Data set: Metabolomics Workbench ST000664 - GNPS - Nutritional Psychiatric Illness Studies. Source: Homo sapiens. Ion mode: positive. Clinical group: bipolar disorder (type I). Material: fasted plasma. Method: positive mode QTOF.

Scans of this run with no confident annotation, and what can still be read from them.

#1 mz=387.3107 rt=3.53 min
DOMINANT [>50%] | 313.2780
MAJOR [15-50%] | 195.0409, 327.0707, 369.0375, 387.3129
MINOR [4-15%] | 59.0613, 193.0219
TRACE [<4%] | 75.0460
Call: Best ion formula, uncertain: C22H43O5+. This scan alone may not settle the call. Some main peaks are unassigned, so the spectrum may be mixed.

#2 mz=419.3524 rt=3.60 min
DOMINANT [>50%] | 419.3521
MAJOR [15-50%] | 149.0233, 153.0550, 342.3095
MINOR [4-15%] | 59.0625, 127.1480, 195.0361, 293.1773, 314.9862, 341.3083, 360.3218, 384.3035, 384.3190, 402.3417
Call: Mass differences fit H2O + NH3 to 384.3190, C6H6 to 341.3083. Fragments with one fitting formula: 127.1480 C9H19+.

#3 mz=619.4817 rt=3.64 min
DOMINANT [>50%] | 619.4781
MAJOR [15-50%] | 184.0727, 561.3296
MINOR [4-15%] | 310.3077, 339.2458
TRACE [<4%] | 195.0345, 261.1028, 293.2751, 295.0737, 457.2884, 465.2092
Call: Likely the lipid SM 28:1;O2 (C33H67N2O6P, [M+H]+).
Assigned peaks: 184.0727 = C5H15NO4P+; 619.4781 = C33H68N2O6P+ precursor

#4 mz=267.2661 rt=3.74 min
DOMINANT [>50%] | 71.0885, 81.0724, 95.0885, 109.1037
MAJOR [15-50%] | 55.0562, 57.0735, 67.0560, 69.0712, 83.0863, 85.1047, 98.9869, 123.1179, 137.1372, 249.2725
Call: No annotation.

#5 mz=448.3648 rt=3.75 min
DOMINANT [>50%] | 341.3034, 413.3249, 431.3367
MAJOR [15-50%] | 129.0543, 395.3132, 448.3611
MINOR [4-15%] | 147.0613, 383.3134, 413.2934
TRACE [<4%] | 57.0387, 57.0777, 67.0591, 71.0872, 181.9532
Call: Best ion formula, uncertain: C24H50NO6+.
Assigned peaks: 129.0543 = C6H9O3+; 341.3034 = C21H41O3+ (C3H9NO3 lost); 383.3134 = C23H43O4+ (CH7NO2 lost); 395.3132 = C24H43O4+ (2 H2O + NH3 lost); 413.3249 = C24H45O5+ (H2O + NH3 lost); 431.3367 = C24H47O6+ (NH3 lost); 448.3611 = C24H50NO6+ precursor

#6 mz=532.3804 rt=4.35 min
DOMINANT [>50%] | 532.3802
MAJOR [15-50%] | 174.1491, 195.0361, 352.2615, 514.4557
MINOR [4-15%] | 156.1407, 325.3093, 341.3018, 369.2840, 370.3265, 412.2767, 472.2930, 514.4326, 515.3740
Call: Unassigned.

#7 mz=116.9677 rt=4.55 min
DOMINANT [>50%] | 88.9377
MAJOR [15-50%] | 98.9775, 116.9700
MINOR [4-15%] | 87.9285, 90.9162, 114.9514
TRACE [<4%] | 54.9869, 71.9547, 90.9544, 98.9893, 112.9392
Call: Likely inorganic or metal-containing ion.

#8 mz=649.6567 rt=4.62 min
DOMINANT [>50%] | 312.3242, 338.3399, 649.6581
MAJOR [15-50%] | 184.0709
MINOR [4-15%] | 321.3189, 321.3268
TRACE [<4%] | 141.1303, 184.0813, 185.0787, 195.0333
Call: Best ion formula, uncertain: C42H85N2O2+.
Assigned peaks: 312.3242 = C20H42NO+; 321.3268 = C21H41N2+; 338.3399 = C22H44NO+; 649.6581 = C42H85N2O2+ precursor

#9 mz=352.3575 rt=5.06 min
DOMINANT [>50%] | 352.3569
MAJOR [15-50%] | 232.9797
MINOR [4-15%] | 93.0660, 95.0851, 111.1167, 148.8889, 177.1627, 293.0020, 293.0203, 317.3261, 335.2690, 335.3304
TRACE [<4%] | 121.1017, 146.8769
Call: Best ion formula, uncertain: C23H46NO+. This scan alone may not settle the call.

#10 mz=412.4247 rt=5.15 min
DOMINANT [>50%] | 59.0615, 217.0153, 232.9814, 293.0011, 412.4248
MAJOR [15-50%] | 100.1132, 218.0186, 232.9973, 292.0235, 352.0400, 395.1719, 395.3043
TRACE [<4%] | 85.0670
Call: Fragments with one fitting formula: 100.1132 C6H14N+, 59.0615 C2H7N2+.

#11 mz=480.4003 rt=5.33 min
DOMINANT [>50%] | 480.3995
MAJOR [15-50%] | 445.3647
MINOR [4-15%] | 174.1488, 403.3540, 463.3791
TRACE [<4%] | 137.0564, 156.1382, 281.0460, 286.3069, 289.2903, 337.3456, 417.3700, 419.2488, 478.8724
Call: Mass differences fit NH3 to 463.3791, H2O + NH3 to 445.3647.

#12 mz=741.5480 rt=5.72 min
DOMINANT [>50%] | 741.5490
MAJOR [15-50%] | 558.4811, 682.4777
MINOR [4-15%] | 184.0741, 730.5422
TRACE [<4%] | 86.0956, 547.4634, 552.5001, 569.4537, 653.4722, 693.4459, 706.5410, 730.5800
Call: Ion C39H79N2NaO7P+, likely [M+Na]+ of C39H79N2O7P; structure open. Class: Sphingolipids. This scan alone may not settle the call.
Assigned peaks: 682.4777 = C36H70NNaO7P+ (C3H9N lost); 741.5490 = C39H79N2NaO7P+ precursor

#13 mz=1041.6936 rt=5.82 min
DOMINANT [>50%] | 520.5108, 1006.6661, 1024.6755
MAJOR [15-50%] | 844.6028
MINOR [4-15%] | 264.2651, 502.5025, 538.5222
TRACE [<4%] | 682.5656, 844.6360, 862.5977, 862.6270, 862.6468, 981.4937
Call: Ion C52H101N2O18+, likely [M+NH4]+ of C52H97NO18; structure open. Class: Sphingolipids.
Structure candidates for C52H97NO18 [M+NH4]+, most likely first: 0.30 CCCCCCCCCCCCCC=CC(O)C(COC1OC(CO)C(OC2OC(CO)C(OC3OC(CO)C(O)C(O)C3O)C(O)C2O)C(O)C1O)NC(=O)CCCCCCCCCCCCCCC; 0.09 iGb3Cer d18:0/16:1, CCCCCCCCCC=CCCCCC(=O)NC(COC1OC(CO)C(OC2OC(CO)C(O)C(OC3OC(CO)C(O)C(O)C3O)C2O)C(O)C1O)C(O)CCCCCCCCCCCCCCC; 0.06 CCCCCCCCCCCCCC=CC(O)C(COC1OC(COC2OC(COC3OC(CO)C(O)C(O)C3O)C(O)C(O)C2O)C(O)C(O)C1O)NC(=O)CCCCCCCCCCCCCCC; 0.03 CCCCCCCCCCC=CCCCCCCCCCCCC(=O)NC(COC1OC(CO)C(OC2OC(CO)C(OC3OC(CO)C(O)C(O)C3O)C(O)C2O)C(O)C1O)C(O)CCCCCCC; 0.52 none of these
Assigned peaks: 502.5025 = C34H64NO+; 844.6028 = C42H86NO15+ (C10H15NO3 lost); 1006.6661 = C52H96NO17+ (H2O + NH3 lost); 1024.6755 = C52H98NO18+ (NH3 lost)

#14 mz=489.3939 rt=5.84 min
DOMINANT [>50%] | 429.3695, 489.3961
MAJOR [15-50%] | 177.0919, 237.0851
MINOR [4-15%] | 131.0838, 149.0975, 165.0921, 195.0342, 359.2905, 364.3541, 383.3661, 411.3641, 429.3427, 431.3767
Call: Best ion formula, uncertain: C31H53O4+. This scan alone may not settle the call.

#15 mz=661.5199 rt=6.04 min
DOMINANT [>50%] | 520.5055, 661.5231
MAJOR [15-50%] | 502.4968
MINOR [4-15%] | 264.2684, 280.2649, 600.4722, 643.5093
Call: Likely the lipid PE-Cer 34:1;O2 (C36H73N2O6P, [M+H]+).
Assigned peaks: 264.2684 = C18H34N+; 280.2649 = C18H34NO+; 502.4968 = C34H64NO+ (C2H10NO5P lost); 600.4722 = C34H67NO5P+ (C2H7NO lost); 661.5231 = C36H74N2O6P+ precursor

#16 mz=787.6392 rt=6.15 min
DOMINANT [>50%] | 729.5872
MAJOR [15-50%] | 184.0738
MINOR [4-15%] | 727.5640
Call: Tentatively the lipid HexCer 38:2;O3 (C44H83NO9, [M+NH4]+).
Assigned peaks: 184.0738 = C9H12O4+•; 729.5872 = C42H81O9+ (C2H6N2 lost)

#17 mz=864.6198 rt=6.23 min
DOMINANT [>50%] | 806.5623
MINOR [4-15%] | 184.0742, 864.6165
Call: Best ion formula, uncertain: C46H90NO11S+.
Assigned peaks: 184.0742 = C9H12O4+•; 864.6165 = C46H90NO11S+ precursor

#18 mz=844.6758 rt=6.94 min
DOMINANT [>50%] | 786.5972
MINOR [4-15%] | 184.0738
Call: Ion C48H95NO8P+, likely [M+H]+ of C48H94NO8P; structure open. Class: Glycerophospholipids.
Assigned peaks: 184.0738 = C5H15NO4P+; 786.5972 = C44H85NO8P+ (C4H10 lost)

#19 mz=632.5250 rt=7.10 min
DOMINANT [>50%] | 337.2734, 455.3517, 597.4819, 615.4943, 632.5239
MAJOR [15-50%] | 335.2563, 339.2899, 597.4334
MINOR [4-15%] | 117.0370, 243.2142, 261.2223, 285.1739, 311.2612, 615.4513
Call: Composition C39H70NO5+; not identified further. This scan alone may not settle the call.

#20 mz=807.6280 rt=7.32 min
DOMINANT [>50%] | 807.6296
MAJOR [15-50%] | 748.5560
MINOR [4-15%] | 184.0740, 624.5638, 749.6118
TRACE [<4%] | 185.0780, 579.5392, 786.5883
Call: Composition C45H89N2NaO6P+; not identified further. Class: Sphingolipids.

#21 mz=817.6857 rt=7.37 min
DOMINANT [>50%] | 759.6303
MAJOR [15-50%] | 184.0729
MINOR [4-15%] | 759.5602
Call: Tentatively the lipid PC O-39:1 (C47H94NO7P, [M+H]+). What was isolated is the M+1 isotope of that ion.

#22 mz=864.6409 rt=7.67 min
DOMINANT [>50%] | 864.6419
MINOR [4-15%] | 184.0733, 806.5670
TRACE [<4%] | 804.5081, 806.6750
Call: Best ion formula, uncertain: C50H91NO8P+.
Assigned peaks: 184.0733 = C5H15NO4P+; 806.5670 = C46H81NO8P+ (C4H10 lost); 864.6419 = C50H91NO8P+ precursor

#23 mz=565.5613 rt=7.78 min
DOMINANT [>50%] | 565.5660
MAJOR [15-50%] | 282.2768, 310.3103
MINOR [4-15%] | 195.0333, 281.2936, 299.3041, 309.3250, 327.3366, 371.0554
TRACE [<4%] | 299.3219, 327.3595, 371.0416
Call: [M+H]+ of C36H72N2O2; probably N-[2-(hexadecanoylamino)ethyl]octadecanamide, CCCCCCCCCCCCCCCCCC(=O)NCCNC(=O)CCCCCCCCCCCCCCC or a near isomer.
Structure candidates for C36H72N2O2 [M+H]+, most likely first: 0.72 N-[2-(hexadecanoylamino)ethyl]octadecanamide, CCCCCCCCCCCCCCCCCC(=O)NCCNC(=O)CCCCCCCCCCCCCCC; 0.28 none of these
Assigned peaks: 281.2936 = C18H37N2+; 299.3041 = C18H39N2O+; 309.3250 = C20H41N2+; 310.3103 = C20H40NO+; 327.3366 = C20H43N2O+; 565.5660 = C36H73N2O2+ precursor

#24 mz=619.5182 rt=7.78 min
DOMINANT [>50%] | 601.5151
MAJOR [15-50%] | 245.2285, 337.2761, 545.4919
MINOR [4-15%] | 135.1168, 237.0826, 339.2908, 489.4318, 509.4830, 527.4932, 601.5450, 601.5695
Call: Mass differences fit H2O to 601.5151. Fragments with one fitting formula: 135.1168 C10H15+. Ranked ion formulas (unconfirmed): C39H72O3P+ 0.11.

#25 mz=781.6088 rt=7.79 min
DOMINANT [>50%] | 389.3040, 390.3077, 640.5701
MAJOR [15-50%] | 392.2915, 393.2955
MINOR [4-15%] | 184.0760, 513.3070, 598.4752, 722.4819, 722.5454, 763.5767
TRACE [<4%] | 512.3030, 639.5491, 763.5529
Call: Best ion formula, uncertain: C43H87N2NaO6P+. Another ion of the same compound would help confirm this.
Assigned peaks: 184.0760 = C12H10NO+; 513.3070 = C24H47N2NaO6P+; 640.5701 = C42H74NO3+ (CH13NNaO3P lost); 722.5454 = C40H78NNaO6P+ (C3H9N lost)

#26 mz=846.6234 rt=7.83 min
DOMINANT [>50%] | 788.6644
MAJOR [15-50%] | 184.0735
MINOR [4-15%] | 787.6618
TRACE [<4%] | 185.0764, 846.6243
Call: Best ion formula, uncertain: C48H88NNaO7P+. What was isolated is the M+2 isotope of that ion.

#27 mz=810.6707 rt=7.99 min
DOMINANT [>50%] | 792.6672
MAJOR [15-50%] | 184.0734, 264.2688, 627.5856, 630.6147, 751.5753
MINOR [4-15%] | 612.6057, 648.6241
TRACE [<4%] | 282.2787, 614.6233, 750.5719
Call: Tentatively the lipid HexCer 42:2;O2 (C48H91NO8, [M+H]+).
Assigned peaks: 184.0734 = C9H12O4+•; 264.2688 = C18H34N+; 630.6147 = C42H80NO2+ (C6H12O6 lost); 792.6672 = C48H90NO7+ (H2O lost)

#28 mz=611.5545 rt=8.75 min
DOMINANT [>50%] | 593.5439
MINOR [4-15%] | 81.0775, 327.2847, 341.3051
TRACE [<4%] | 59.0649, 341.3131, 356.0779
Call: Composition C38H75O5+; not identified further. This scan alone may not settle the call.

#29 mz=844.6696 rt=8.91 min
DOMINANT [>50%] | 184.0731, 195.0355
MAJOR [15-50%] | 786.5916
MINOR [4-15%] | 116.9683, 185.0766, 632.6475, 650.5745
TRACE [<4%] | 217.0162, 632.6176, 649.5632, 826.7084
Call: Best ion formula, uncertain: C48H95NO8P+. This scan alone may not settle the call.
Assigned peaks: 184.0731 = C5H15NO4P+; 650.5745 = C40H76NO5+ (C8H19O3P lost)
